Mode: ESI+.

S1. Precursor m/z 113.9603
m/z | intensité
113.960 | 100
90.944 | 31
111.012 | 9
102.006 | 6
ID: Likely inorganic or metal-containing ion. (p = 0.80). Elutes at 14.8 min.

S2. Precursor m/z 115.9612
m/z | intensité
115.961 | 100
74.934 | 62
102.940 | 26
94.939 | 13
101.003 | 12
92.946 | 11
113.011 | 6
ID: Likely inorganic or metal-containing ion. This scan alone may not settle the call. (p = 0.65). Elutes at 14.7 min.

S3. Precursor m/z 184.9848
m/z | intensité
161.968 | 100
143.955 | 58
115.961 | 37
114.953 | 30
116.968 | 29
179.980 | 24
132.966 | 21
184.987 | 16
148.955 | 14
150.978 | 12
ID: Likely inorganic or metal-containing ion. (p = 0.80). Elutes at 14.7 min.

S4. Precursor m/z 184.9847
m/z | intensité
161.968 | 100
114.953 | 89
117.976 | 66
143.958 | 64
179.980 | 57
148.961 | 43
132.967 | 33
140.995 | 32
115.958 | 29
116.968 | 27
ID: Likely inorganic or metal-containing ion. (p = 0.80). Elutes at 14.6 min.

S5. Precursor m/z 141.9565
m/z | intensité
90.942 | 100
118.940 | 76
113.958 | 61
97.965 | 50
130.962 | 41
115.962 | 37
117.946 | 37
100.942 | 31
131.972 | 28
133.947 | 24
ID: Likely inorganic or metal-containing ion. This scan alone may not settle the call. (p = 0.75). Elutes at 14.7 min.

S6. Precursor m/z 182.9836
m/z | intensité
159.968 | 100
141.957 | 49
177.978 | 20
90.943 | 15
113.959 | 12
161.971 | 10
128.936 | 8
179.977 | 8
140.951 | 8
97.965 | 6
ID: Likely inorganic or metal-containing ion. (p = 0.80). Elutes at 14.8 min.

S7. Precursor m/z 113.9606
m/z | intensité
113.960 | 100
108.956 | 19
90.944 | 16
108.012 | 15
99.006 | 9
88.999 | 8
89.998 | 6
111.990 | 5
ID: Likely inorganic or metal-containing ion. This scan alone may not settle the call. (p = 0.65). Elutes at 14.7 min.

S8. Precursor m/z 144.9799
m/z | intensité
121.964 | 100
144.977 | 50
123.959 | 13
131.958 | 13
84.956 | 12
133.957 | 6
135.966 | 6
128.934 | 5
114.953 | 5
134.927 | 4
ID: Likely inorganic or metal-containing ion. This scan alone may not settle the call. (p = 0.75). Elutes at 14.7 min.

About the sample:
Mass spectrometer: maXis 4G
This injection: run type: blank
Study: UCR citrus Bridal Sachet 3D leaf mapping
Keywords: citrus, orange, HLB, greening, leaf
Repository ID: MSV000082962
